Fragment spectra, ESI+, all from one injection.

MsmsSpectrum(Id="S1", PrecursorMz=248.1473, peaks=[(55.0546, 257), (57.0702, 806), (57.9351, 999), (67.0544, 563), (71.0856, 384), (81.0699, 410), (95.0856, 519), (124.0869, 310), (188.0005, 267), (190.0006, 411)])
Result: Low-mass fragments fit 124.0869 C6H10N3+, 95.0856 C7H11+, 81.0699 C6H9+, 71.0856 C5H11+, 67.0544 C5H7+, 57.0702 C4H9+, 55.0546 C4H7+. Observed at 765 s.

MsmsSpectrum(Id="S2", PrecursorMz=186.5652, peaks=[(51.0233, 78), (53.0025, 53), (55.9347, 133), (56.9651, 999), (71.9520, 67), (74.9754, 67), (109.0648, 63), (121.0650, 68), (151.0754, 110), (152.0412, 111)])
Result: No annotation. Observed at 497 s.

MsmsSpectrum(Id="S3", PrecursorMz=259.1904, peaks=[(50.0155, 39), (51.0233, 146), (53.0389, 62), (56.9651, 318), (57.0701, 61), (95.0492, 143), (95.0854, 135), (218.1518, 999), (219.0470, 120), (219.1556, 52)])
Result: C14H27O4+; most likely C14H26O4 as [M+H]+. No structure assigned. Confidence 0.73. Observed at 616 s.
Peak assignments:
- 51.0233 C4H3+
- 53.0389 C4H5+
- 57.0701 C4H9+
- 95.0492 C6H7O+
- 95.0854 C7H11+

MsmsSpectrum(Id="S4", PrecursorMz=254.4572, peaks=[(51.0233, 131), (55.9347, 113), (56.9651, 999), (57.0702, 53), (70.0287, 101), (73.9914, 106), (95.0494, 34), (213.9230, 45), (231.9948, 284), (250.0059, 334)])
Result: Low-mass fragments fit 51.0233 C4H3+. Observed at 222 s.

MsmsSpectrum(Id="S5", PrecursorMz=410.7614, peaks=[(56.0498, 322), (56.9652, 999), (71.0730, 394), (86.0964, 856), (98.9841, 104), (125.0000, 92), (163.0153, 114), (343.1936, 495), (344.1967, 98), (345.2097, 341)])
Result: Low-mass fragments fit 86.0964 C5H12N+, 56.0498 C3H6N+. Observed at 858 s.

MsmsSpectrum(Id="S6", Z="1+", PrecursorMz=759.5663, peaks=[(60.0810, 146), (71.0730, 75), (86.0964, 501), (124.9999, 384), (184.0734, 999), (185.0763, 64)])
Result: Low-mass fragments fit 86.0964 C5H12N+, 60.0810 C3H10N+. Formula candidates: C41H80N2O8P+ 0.25. Observed at 551 s.

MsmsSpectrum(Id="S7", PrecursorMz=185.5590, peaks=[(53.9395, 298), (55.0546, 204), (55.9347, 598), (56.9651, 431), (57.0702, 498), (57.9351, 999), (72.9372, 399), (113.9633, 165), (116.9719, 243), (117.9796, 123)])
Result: Likely inorganic or metal-containing ion. Confidence 0.80. Observed at 45 s.

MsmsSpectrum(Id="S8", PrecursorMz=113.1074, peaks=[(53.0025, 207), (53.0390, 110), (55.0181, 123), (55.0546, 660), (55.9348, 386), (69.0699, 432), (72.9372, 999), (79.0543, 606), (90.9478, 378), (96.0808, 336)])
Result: Ion formula C6H13N2+; adduct and structure open. Much of the strong signal is not assigned to this ion. Observed at 465 s.

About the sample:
Source: Homo sapiens
Mass spectrometer: Q Exactive
Clinical group: first episode psychosis
Material: plasma
Data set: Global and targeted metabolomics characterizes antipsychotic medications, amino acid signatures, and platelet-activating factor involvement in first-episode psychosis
